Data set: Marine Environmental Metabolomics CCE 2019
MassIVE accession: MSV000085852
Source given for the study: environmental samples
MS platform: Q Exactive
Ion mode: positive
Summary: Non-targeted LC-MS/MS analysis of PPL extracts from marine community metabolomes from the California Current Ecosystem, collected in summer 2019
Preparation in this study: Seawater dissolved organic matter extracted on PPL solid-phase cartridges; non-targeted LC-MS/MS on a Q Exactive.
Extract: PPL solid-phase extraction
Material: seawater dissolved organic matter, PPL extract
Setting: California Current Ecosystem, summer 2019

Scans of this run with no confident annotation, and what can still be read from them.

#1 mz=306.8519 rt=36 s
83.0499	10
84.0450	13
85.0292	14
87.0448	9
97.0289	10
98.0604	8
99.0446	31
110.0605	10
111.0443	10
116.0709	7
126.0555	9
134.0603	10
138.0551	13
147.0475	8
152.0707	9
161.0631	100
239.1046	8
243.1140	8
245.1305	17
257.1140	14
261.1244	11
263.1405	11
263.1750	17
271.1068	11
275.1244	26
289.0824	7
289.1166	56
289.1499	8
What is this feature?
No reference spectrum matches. Formula: undetermined. By mass alone: 99.0446 C5H7O2+, 98.0604 C5H8NO+, 97.0289 C5H5O2+, 87.0448 C4H7O2+, 85.0292 C4H5O2+, 84.0450 C4H6NO+, 83.0499 C5H7O+.

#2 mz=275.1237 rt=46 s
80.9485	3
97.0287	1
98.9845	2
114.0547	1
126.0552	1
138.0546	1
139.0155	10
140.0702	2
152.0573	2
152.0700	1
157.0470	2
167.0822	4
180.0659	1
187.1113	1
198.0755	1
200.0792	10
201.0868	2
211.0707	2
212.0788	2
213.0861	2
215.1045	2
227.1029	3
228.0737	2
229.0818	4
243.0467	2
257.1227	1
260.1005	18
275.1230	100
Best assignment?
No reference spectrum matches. Formula: undetermined. Losses from the precursor: C2H6O to 229.0818. By mass alone: 167.0822 C8H11N2O2+, 126.0552 C6H8NO2+, 97.0287 C5H5O2+.

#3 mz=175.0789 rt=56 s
81.0342	34	C5H5O+ loss of C3H10OS
83.0134	4
83.0499	3
85.0291	6	C4H5O2+ loss of C4H10S
85.0654	4
87.0448	2
95.0495	2
97.0289	7	C5H5O2+ loss of C3H10S
97.0652	2
99.0445	2
101.0236	3
101.0601	2
104.0713	1
111.0444	4	C6H7O2+ loss of C2H8S
113.0601	100	C6H9O2+ loss of C2H6S
115.0394	6
115.0585	3
118.0866	6
119.0341	3
119.0862	1
127.0395	1
129.0549	2
129.1025	8
133.0691	3
143.0534	2
147.0805	2
157.0690	1
175.0790	75	precursor
Which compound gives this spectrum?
Ion formula probably C8H15O2S+. Confidence 0.65.

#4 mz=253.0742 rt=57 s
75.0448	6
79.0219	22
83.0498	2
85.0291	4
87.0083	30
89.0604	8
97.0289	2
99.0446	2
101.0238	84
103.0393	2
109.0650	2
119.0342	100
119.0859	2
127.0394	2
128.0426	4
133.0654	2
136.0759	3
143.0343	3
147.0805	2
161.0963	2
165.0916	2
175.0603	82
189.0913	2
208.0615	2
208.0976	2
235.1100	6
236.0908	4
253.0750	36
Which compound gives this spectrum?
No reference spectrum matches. Candidate ion formulas, none certain: C9H17O6S+, score 0.86. If right, neutral C9H16O6S, [M+H]+. If C9H17O6S+: fragments: 175.0603 C7H11O5+, 119.0342 C4H7O4+, 101.0238 C4H5O3+, 89.0604 C4H9O2+, 87.0083 C3H3O3+, 79.0219 C2H7OS+, 75.0448 C3H7O2+.

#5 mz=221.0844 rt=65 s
85.0291	2
87.0083	3
87.0447	39	C4H7O2+ loss of C5H10O2S
99.0445	2
101.0238	28	C4H5O3+ loss of C5H12OS
117.0549	8	C5H9O3+ loss of C4H8OS
119.0342	40	C4H7O4+ loss of C5H10S
127.0392	4
129.0743	1
131.0340	2
159.0653	100	C7H11O4+ loss of C2H6S
171.0844	1
175.0871	1
203.1192	1
221.0840	20	precursor
Best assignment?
Likely formula C9H17O4S ([M]+, ion C9H17O4S+). Confidence 0.80.
Ranked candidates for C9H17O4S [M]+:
  COC(=O)CC(=O)OCCC[S+](C)C (in silico), p=12%
  none of these, p=88%

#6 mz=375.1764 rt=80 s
84.0452	2	C4H6NO+
168.0660	2	C8H10NO3+
184.0854	3	C8H12N2O3+•
209.0932	2	C10H13N2O3+ loss of C6H14O5
213.0881	3	C9H13N2O4+ loss of C7H14O4
244.1055	5	C10H16N2O5+•
245.0898	2
251.1044	2
255.0991	2	C11H15N2O5+ loss of C5H12O3
256.1049	5
257.1143	6	C11H17N2O5+ loss of C5H10O3
270.1215	2	C12H18N2O5+•
283.1312	4
285.1095	2	C12H17N2O6+ loss of C4H10O2
310.1157	8
311.1246	4	C14H19N2O6+ loss of C2H8O2
312.1105	2
315.1189	2	C13H19N2O7+ loss of C3H8O
316.1263	9
322.0991	2
331.1506	19	C14H23N2O7+ loss of C2H4O
340.0732	2
340.1094	3
342.1436	4	C15H22N2O7+•
357.1103	2
358.1173	2
360.1545	4	C15H24N2O8+•
375.1768	100	precursor
Identity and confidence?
Likely formula C16H26N2O8 ([M+H]+, ion C16H27N2O8+). Confidence 0.87.

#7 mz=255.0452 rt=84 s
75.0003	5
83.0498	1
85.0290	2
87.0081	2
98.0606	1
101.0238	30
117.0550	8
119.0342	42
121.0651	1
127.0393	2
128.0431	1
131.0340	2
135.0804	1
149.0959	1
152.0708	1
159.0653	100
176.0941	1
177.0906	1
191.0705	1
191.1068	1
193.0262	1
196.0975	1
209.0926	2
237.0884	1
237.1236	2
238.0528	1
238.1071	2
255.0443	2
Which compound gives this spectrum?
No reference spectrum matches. Candidate ion formulas, none certain: C8H16O5PS+, score 0.11. By mass alone: 101.0238 C4H5O3+.

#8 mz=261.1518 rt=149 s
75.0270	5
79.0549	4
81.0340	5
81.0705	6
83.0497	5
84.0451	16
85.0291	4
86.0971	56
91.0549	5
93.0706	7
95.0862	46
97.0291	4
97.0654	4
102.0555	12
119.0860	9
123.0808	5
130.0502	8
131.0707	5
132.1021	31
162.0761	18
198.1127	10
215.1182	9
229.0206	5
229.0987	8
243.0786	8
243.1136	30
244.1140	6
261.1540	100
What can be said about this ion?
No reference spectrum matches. Formula: undetermined. By mass alone: 132.1021 C6H14NO2+, 131.0707 C6H11O3+, 97.0654 C6H9O+, 95.0862 C7H11+, 85.0291 C4H5O2+, 83.0497 C5H7O+, 81.0705 C6H9+.
